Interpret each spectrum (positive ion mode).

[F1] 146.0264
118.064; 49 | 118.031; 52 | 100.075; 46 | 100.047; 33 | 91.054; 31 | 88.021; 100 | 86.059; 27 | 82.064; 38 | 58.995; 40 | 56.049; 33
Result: Likely formula C5H7NO2S ([M+H]+, ion C5H8NO2S+). Elutes at 726 s.
Ranked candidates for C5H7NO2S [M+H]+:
2-oxo-2-(1,3-thiazolidin-4-yl)acetaldehyde, O=CC(=O)C1CSCN1 (0.06)
2-oxo-2-(1,3-thiazolidin-5-yl)acetaldehyde, O=CC(=O)C1CNCS1 (0.06)
something else (0.88)
Peak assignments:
56.049 C3H6N+
58.995 C2H3S+
82.064 C5H8N+
86.059 C4H8NO+
88.021 C3H6NS+
118.031 C4H8NOS+

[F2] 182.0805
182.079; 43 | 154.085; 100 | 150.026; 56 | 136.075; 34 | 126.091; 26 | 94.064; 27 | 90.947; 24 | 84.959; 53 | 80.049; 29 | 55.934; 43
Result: Best ion formula, uncertain: C9H12NO3+. The call may need more than this one scan. Elutes at 726 s.
Peak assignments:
80.049 C5H6N+
94.064 C6H8N+
126.091 C7H12NO+
136.075 C8H10NO+
154.085 C8H12NO2+
182.079 C9H12NO3+ (precursor)

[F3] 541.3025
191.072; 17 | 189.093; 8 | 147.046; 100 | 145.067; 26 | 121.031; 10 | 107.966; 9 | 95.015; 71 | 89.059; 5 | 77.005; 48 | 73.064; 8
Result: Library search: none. Formula: undetermined. Low-mass fragments fit 89.059 C4H9O2+, 73.064 C4H9O+. Elutes at 729 s.

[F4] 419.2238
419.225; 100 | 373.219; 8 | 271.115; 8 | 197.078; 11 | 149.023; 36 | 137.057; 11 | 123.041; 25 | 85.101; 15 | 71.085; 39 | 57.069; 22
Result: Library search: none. Formula: undetermined. Low-mass fragments fit 85.101 C6H13+, 71.085 C5H11+, 57.069 C4H9+. Elutes at 738 s.

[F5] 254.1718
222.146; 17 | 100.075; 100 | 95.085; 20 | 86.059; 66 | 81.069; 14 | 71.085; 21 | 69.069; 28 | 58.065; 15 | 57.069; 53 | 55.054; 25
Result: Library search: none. Candidate ion formulas, none certain: C12H25NNaO3+, score 0.18. Losses from the precursor: CH4O to 222.146. Low-mass fragments fit 100.075 C5H10NO+, 86.059 C4H8NO+, 71.085 C5H11+, 69.069 C5H9+, 58.065 C3H8N+, 57.069 C4H9+, 55.054 C4H7+. Elutes at 742 s.

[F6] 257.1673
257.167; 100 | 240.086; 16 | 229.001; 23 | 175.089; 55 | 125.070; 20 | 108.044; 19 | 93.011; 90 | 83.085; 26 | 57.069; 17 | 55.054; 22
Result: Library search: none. Candidate ion formulas, none certain: C13H25N2OS+, score 0.60. Top candidate: [M+H]+ of C13H24N2OS. If C13H25N2OS+: fragments: 175.089 C7H15N2OS+, 125.070 C6H9N2O+, 108.044 C6H6NO+, 83.085 C6H11+, 57.069 C4H9+, 55.054 C4H7+. Elutes at 743 s.

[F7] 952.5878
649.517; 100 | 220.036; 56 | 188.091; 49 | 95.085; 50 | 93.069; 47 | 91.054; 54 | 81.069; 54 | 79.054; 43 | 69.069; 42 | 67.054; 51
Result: [M+H]+ of C51H86NO13P; a weak lead is CCC=CCC=CCC=CCC=CCC=CCC=CCCC(=O)OC(COC(=O)CCCCCCCC=CCCCCCCCC)COP(=O)(O)OCCNCC1(O)OCC(O)C(O)C1O or something close to it. Elutes at 745 s.
Ranked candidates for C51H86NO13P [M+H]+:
CCC=CCC=CCC=CCC=CCC=CCC=CCCC(=O)OC(COC(=O)CCCCCCCC=CCCCCCCCC)COP(=O)(O)OCCNCC1(O)OCC(O)C(O)C1O (0.35)
CCC=CCC=CCC=CCC=CCC=CCC=CCCC(=O)OCC(COP(=O)(O)OCCNCC1(O)OCC(O)C(O)C1O)OC(=O)CCCCCCCC=CCCCCCCCC (0.05)
something else (0.60)
Peak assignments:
67.054 C5H7+
69.069 C5H9+
79.054 C6H7+
81.069 C6H9+
91.054 C7H7+
93.069 C7H9+
95.085 C7H11+
188.091 C8H14NO4+
220.036 C7H11NO5P+
649.517 C39H72NO4P+•

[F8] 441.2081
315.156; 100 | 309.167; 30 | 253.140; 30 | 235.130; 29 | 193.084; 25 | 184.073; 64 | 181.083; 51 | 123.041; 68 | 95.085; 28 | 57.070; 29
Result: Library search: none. Formula: undetermined. Low-mass fragments fit 57.070 C4H9+. Elutes at 747 s.

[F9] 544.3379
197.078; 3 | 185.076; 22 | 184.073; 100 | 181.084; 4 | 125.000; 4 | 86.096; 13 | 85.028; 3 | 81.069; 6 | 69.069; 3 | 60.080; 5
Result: A weak lead: LPC 20:4, C28H50NO7P, [M+H]+. Elutes at 749 s.
Peak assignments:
60.080 C3H10N+
81.069 C6H9+
86.096 C5H12N+
184.073 C5H15NO4P+

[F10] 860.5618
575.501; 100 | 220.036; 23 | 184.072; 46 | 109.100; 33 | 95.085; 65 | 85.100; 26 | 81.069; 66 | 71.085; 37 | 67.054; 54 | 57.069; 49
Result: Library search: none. Formula: undetermined. Low-mass fragments fit 109.100 C8H13+, 95.085 C7H11+, 85.100 C6H13+, 81.069 C6H9+, 71.085 C5H11+, 67.054 C5H7+, 57.069 C4H9+. Elutes at 749 s.

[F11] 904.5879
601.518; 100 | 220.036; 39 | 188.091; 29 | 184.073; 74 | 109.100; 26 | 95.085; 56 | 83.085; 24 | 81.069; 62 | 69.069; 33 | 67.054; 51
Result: Likely formula C47H86NO13P ([M+H]+, ion C47H87NO13P+). Elutes at 751 s.
Ranked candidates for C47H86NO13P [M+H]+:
CCCCCC=CCC=CCCCCCCCC(=O)OC(COC(=O)CCCCCCCC=CCCCCCCCC)COP(=O)(O)OCCNCC1(O)OCC(O)C(O)C1O (in silico) (0.21)
something else (0.79)
Peak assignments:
67.054 C5H7+
69.069 C5H9+
81.069 C6H9+
83.085 C6H11+
95.085 C7H11+
109.100 C8H13+
184.073 C5H15NO4P+
188.091 C8H14NO4+
220.036 C7H11NO5P+

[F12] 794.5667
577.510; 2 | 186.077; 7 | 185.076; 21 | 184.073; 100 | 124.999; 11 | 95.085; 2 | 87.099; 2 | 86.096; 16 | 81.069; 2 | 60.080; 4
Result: Best ion formula, uncertain: C45H81NO8P+. Elutes at 751 s.
Peak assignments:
60.080 C3H10N+
86.096 C5H12N+
124.999 C2H6O4P+
184.073 C5H15NO4P+

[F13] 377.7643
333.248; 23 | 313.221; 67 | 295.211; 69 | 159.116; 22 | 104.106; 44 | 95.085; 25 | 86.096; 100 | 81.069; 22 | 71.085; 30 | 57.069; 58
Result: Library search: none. Formula: undetermined. Low-mass fragments fit 159.116 C12H15+, 104.106 C5H14NO+, 95.085 C7H11+, 86.096 C5H12N+, 81.069 C6H9+, 71.085 C5H11+, 57.069 C4H9+. Commonly read as 104.106 (choline), though other structures fit. Elutes at 757 s.

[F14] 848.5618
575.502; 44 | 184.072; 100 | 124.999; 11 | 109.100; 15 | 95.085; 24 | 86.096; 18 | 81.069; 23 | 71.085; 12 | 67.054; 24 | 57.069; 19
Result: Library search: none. Formula: undetermined. Low-mass fragments fit 109.100 C8H13+, 95.085 C7H11+, 86.096 C5H12N+, 81.069 C6H9+, 71.085 C5H11+, 67.054 C5H7+, 57.069 C4H9+. Elutes at 757 s.

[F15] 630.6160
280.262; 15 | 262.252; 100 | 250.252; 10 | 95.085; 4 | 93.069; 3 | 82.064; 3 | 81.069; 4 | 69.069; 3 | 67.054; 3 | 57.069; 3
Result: Likely the lipid Cer 42:2;O2 (C42H81NO3, [M+H-H2O]+). Elutes at 759 s.
Peak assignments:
95.085 C7H11+
250.252 C17H32N+
262.252 C18H32N+
280.262 C18H34NO+

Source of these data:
Instrument: Orbitrap Fusion Lumos
Run type: blank
Method: C18 HSS T3, positive mode
Study: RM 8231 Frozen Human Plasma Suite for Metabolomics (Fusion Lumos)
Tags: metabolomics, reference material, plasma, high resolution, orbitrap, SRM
